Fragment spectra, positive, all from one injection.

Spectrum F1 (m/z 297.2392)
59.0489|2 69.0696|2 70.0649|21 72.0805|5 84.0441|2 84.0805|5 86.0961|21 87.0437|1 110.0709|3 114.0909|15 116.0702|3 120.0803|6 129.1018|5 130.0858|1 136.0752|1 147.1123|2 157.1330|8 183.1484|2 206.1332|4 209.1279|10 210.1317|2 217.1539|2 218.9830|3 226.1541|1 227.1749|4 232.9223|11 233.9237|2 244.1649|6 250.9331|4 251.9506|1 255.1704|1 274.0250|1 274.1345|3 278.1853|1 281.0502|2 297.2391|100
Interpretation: Fragments with one fitting formula: 110.0709 C5H8N3+, 87.0437 C4H7O2+, 86.0961 C5H12N+, 84.0805 C5H10N+, 84.0441 C4H6NO+, 72.0805 C4H10N+, 70.0649 C4H8N+, 69.0696 C5H9+, 59.0489 C3H7O+. Often a marker: 110.0709 (histidine immonium), 86.0961 (leucine or isoleucine immonium), 84.0805 (lysine or pipecolate immonium); isomers are possible. No formula scored well. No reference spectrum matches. Observed at 326 s.

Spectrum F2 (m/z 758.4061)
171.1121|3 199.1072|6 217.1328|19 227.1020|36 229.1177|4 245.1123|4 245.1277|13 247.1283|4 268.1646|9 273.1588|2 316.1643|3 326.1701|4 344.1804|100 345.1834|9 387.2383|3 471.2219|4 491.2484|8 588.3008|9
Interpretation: Likely formula C37H55N7O10 ([M+H]+, ion C37H56N7O10+). Likely class: Carboxylic acids and derivatives. Estimated probability 0.87. Observed at 325 s.
Structure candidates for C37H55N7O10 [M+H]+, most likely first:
  CC(NC(=O)C(N)C(C)C)C(=O)N1CCCC1C(=O)NC(Cc1ccccc1)C(=O)N1CCCC1C(=O)NC(CCC(=O)O)C(=O)NC(C(=O)O)C(C)C (in silico) (0.22)
  none of these (0.78)
Annotated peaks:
  199.1072 = C9H15N2O3+
  217.1328 = C13H17N2O+
  227.1020 = C10H15N2O4+
  229.1177 = C10H17N2O4+
  245.1277 = C14H17N2O2+
  247.1283 = C10H19N2O5+
  268.1646 = C13H22N3O3+
  326.1701 = C15H24N3O5+
  344.1804 = C15H26N3O6+
  491.2484 = C24H35N4O7+
  588.3008 = C29H42N5O8+

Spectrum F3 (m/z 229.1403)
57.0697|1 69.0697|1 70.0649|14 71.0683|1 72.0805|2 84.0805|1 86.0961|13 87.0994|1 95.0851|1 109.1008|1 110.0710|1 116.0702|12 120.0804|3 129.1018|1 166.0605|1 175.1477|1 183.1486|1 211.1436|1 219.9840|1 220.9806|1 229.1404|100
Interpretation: Fragments with one fitting formula: 120.0804 C8H10N+, 110.0710 C5H8N3+, 86.0961 C5H12N+, 84.0805 C5H10N+, 72.0805 C4H10N+, 70.0649 C4H8N+, 57.0697 C4H9+. Often a marker: 120.0804 (phenylalanine immonium), 86.0961 (leucine or isoleucine immonium), 70.0649 (proline immonium); isomers are possible. No formula scored well. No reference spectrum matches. Observed at 325 s.

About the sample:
Source: Archangium primigenium
Acquired on: Orbitrap Fusion
Run details: method: Orbitrap Fusion
Data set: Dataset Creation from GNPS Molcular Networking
